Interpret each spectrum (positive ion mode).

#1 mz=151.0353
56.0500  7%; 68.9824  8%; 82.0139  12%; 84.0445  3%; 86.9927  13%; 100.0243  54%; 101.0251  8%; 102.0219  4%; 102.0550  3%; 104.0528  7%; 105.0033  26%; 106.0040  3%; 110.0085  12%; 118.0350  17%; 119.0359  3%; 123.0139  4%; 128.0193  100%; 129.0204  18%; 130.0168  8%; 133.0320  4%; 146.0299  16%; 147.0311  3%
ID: Likely magnesium adduct ion: MgC5H7N2O2+. This scan alone may not settle the call. Elutes at 0.3 min.

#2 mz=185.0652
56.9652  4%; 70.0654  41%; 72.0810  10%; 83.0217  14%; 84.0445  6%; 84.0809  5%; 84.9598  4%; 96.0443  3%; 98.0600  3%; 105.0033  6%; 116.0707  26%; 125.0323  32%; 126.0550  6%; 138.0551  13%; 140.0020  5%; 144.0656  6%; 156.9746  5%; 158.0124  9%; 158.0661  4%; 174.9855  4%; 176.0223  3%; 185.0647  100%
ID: Small ions: 116.0707 C5H10NO2+, 84.0445 C4H6NO+. Formula: undetermined. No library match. Elutes at 0.3 min.

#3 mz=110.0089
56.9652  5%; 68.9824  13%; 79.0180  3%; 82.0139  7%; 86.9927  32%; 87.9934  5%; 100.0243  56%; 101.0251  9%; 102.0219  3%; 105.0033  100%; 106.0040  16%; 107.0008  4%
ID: Likely magnesium adduct ion: MgC3H4NO2+. Elutes at 0.3 min.

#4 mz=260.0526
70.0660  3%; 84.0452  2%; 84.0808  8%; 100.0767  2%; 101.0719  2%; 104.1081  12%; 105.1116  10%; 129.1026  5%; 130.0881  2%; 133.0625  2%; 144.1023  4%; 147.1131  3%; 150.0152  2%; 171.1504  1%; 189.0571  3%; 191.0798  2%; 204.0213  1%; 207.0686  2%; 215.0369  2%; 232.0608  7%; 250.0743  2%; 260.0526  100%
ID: Ion formula probably C8H15KNO6+. This ion alone may not settle the call. Elutes at 0.3 min.

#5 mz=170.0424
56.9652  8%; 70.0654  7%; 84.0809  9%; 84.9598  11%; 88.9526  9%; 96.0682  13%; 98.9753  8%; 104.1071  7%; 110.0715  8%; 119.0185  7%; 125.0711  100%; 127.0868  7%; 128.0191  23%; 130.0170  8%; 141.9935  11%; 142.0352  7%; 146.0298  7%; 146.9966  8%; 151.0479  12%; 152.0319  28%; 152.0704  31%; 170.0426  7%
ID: Ion formula probably C5H9NNaO4+. Some main peaks are unassigned, so the spectrum may be mixed. Elutes at 0.3 min.

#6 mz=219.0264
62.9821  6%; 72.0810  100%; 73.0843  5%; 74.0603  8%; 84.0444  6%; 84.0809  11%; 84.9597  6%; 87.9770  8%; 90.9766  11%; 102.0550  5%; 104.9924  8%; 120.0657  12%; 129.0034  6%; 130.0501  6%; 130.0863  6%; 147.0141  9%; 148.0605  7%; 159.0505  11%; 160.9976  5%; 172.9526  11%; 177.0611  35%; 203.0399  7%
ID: Small ions: 130.0501 C5H8NO3+, 102.0550 C4H8NO2+, 84.0444 C4H6NO+, 74.0603 C3H8NO+. Formula: undetermined. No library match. Elutes at 0.3 min.

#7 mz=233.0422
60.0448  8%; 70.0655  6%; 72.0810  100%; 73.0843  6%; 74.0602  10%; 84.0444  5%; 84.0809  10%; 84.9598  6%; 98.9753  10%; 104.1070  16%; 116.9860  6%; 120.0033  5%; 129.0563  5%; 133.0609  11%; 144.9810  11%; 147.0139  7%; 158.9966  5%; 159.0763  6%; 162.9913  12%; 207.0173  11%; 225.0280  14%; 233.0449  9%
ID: Ion formula probably C10H10NaO5+. This ion alone may not settle the call. Some main peaks are unassigned, so the spectrum may be mixed. Elutes at 0.3 min.

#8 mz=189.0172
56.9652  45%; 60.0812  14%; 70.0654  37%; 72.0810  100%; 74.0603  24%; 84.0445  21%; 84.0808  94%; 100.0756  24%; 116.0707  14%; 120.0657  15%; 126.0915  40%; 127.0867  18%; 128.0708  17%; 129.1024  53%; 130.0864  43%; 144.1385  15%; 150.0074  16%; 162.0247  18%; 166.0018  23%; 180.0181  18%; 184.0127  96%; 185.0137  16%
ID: Small ions: 84.0445 C4H6NO+. Possible markers: 84.0445 (glutamate or glutamine fragment). Formula: undetermined. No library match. Elutes at 0.4 min.

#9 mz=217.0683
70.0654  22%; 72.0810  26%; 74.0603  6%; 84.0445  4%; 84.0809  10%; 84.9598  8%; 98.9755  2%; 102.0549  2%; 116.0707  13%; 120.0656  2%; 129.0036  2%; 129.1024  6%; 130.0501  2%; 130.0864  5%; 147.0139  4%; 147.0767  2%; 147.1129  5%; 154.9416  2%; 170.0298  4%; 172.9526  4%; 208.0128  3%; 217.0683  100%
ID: Small ions: 84.0445 C4H6NO+, 74.0603 C3H8NO+, 70.0654 C4H8N+. Possible markers: 70.0654 (proline immonium). Formula: undetermined. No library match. Elutes at 0.4 min.

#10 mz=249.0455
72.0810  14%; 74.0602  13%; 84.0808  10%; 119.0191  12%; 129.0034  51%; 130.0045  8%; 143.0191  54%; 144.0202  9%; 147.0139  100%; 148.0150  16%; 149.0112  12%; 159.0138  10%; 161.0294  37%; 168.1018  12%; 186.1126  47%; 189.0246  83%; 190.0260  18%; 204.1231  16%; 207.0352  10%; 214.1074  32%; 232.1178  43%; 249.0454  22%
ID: Losses from the precursor: C2H2O to 207.0352, C2H4O2 to 189.0246. Formula: undetermined. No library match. Elutes at 0.4 min.

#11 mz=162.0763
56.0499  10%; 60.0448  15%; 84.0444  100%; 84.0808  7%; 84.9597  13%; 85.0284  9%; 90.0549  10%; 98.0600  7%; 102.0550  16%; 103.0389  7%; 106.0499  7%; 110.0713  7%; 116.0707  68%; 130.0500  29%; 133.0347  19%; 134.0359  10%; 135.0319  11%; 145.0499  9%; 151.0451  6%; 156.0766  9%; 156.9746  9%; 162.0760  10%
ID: [M+H]+ of C6H11NO4, probably Glutamic acid gamma methyl ester, COC(=O)CCC(N)C(=O)O. Class: Carboxylic acids and derivatives. Elutes at 0.4 min.
Chance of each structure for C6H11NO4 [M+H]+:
  Glutamic acid gamma methyl ester, COC(=O)CCC(N)C(=O)O, p=0.79
  something else, p=0.21
Annotated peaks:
  56.0499: C3H6N+
  60.0448: C2H6NO+
  84.0444: C4H6NO+ (C2H6O3 lost)
  84.0808: C5H10N+ (CH2O4 lost)
  85.0284: C4H5O2+ (C2H7NO2 lost)
  90.0549: C3H8NO2+ (C3H4O2 lost)
  98.0600: C5H8NO+ (CH2O2 + H2O lost)
  102.0550: C4H8NO2+ from *CCC(N)C(=O)O
  103.0389: C4H7O3+ (C2H5NO lost)
  106.0499: C3H8NO3+ (C3H4O lost)
  116.0707: C5H10NO2+ (CH2O2 lost)
  130.0500: C5H8NO3+ (CH4O lost)
  145.0499: C6H9O4+ (NH3 lost)
  162.0760: C6H12NO4+ precursor

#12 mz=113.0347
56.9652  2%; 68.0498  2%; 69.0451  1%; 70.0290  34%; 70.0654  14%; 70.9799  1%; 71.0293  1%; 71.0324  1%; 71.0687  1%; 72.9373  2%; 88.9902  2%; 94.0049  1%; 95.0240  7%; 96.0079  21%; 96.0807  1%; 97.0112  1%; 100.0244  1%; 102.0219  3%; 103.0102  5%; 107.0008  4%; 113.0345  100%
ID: [M+H]+ of C4H4N2O2; best candidate, uncertain: Uracil, O=c1cc[nH]c(=O)[nH]1. Elutes at 0.4 min.
Chance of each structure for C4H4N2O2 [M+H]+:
  Uracil, O=c1cc[nH]c(=O)[nH]1, p=0.51
  4-iminooxazin-3-one, N=c1cco[nH]c1=O, p=0.03
  something else, p=0.46
Annotated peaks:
  70.0290: C3H4NO+ (HNCO lost)
  95.0240: C4H3N2O+ (H2O lost)
  96.0079: C4H2NO2+ (NH3 lost)
  113.0345: C4H5N2O2+ precursor

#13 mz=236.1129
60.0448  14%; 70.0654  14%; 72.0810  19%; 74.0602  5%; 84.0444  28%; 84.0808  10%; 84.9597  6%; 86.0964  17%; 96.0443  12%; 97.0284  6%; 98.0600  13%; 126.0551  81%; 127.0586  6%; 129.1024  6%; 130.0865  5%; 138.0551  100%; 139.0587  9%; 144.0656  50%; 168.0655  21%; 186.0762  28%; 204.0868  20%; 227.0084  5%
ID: Likely Methyl 2-acetamido-2-deoxy-glucopyranoside, COC1OC(CO)C(O)C(O)C1NC(C)=O or a close isomer (C9H17NO6, [M+H]+). Elutes at 0.4 min.
Chance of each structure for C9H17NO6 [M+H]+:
  Methyl 2-acetamido-2-deoxy-glucopyranoside, COC1OC(CO)C(O)C(O)C1NC(C)=O, p=0.29
  COC1OC(CO)C(O)C(NC(C)=O)C1O, p=0.04
  COC1OC(C(O)CO)C(O)C1NC(C)=O, p=0.03
  something else, p=0.64
Annotated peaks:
  60.0448: C2H6NO+
  70.0654: C4H8N+
  72.0810: C4H10N+
  74.0602: C3H8NO+
  84.0444: C4H6NO+
  84.0808: C5H10N+
  86.0964: C5H12N+
  96.0443: C5H6NO+
  97.0284: C5H5O2+
  98.0600: C5H8NO+
  126.0551: C6H8NO2+
  130.0865: C6H12NO2+
  138.0551: C7H8NO2+ (C2H10O4 lost)
  144.0656: C6H10NO3+ (C3H8O3 lost)
  168.0655: C8H10NO3+ (CH8O3 lost)
  186.0762: C8H12NO4+ (CH6O2 lost)
  204.0868: C8H14NO5+ (CH4O lost)

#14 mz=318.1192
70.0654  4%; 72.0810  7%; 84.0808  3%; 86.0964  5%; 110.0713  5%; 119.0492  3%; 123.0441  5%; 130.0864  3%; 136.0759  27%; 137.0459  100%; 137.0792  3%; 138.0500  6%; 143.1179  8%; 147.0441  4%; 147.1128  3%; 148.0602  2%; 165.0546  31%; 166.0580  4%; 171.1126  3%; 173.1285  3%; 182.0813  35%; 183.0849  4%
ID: Small ions: 72.0810 C4H10N+. Formula: undetermined. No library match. Elutes at 0.4 min.

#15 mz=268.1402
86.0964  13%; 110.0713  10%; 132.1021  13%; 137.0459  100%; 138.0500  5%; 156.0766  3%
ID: Ion formula probably C10H22NO7+. This ion alone may not settle the call. Elutes at 0.4 min.

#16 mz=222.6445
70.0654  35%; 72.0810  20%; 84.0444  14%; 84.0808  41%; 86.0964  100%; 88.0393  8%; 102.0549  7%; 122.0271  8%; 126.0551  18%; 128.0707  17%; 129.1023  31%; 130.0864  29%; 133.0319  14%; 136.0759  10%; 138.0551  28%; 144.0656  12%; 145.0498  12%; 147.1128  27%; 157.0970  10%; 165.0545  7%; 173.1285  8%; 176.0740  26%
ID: Formula: undetermined. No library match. Elutes at 0.5 min.

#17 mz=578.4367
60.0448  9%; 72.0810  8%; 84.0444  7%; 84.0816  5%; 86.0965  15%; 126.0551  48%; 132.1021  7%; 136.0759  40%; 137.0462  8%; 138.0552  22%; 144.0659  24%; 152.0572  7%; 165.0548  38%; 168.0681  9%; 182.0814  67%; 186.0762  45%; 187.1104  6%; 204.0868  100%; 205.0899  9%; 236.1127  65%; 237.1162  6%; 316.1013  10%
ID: Small ions: 144.0659 C6H10NO3+, 86.0965 C5H12N+, 84.0816 C5H10N+, 84.0444 C4H6NO+, 72.0810 C4H10N+, 60.0448 C2H6NO+. Formula: undetermined. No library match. Elutes at 0.5 min.

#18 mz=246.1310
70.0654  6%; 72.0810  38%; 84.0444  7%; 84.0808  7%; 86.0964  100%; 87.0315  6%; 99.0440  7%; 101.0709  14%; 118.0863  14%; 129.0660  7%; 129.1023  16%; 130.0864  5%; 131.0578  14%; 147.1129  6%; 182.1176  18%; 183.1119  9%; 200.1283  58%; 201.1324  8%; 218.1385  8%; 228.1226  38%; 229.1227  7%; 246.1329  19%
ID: C11H20NO5+; most likely C11H19NO5 as [M+H]+. No structure assigned. Elutes at 0.5 min.
Annotated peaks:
  70.0654: C4H8N+
  72.0810: C4H10N+
  84.0444: C4H6NO+
  84.0808: C5H10N+
  86.0964: C5H12N+
  99.0440: C5H7O2+
  118.0863: C5H12NO2+
  130.0864: C6H12NO2+
  182.1176: C10H16NO2+ (CH2O2 + H2O lost)
  200.1283: C10H18NO3+ (CH2O2 lost)
  218.1385: C10H20NO4+ (CO lost)
  228.1226: C11H18NO4+ (H2O lost)
  246.1329: C11H20NO5+ precursor

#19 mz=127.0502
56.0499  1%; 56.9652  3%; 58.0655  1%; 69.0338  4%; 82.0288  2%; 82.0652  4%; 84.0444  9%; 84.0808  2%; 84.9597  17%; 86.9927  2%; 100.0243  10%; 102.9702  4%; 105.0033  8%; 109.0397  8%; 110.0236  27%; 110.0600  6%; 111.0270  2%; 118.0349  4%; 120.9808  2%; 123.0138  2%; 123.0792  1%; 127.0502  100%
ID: [M+H]+ of C5H6N2O2, probably Thymine, Cc1cnc(O)nc1O. Elutes at 0.5 min.

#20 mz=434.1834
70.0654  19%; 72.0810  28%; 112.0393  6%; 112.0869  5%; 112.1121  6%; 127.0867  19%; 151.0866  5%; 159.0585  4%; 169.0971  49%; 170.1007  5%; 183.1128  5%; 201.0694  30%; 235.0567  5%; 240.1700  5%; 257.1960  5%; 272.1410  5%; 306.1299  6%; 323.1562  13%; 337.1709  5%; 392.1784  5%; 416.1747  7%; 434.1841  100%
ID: Losses from the precursor: H2O to 416.1747. Small ions: 112.1121 C7H14N+, 112.0393 C5H6NO2+, 72.0810 C4H10N+, 70.0654 C4H8N+. Possible markers: 70.0654 (proline immonium). Formula: undetermined. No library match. Elutes at 0.5 min.

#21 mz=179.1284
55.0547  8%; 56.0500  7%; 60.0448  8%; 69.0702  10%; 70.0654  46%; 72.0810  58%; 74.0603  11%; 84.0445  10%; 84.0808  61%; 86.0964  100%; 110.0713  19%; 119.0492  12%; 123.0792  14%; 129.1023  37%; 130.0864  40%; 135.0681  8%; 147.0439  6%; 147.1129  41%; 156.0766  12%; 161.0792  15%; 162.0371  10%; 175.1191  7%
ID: Small ions: 86.0964 C5H12N+, 84.0808 C5H10N+, 72.0810 C4H10N+, 70.0654 C4H8N+, 56.0500 C3H6N+. Possible markers: 86.0964 (leucine or isoleucine immonium), 84.0808 (lysine or pipecolate immonium), 70.0654 (proline immonium). Candidate ion formulas, none certain: C9H15N4+ 0.23. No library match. Elutes at 0.6 min.

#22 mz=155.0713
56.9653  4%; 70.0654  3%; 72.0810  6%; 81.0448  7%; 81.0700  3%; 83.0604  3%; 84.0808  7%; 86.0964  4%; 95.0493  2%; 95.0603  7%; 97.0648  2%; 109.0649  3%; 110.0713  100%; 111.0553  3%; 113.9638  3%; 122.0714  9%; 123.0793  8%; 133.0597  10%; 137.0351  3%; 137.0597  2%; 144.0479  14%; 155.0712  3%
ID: Ion formula probably C8H11O3+. This scan alone may not settle the call. Elutes at 0.6 min.

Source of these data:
Source: Mus musculus
Instrument: Q-Exactive
Preparation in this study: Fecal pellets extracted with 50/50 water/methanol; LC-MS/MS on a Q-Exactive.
Material: feces
Setting: On counter
Medium: high-fat diet
Genotype: LDLR knockout
Time: collection 4
Dose: 4 weeks
Cage: 12
Treatment: room air control
Latitude and longitude as deposited: 32.84 N, 117.26 W
Extract: 50/50 water/methanol
Project: Mouse Fecal Metabolites
Keywords: Mouse, Fecal, Feces
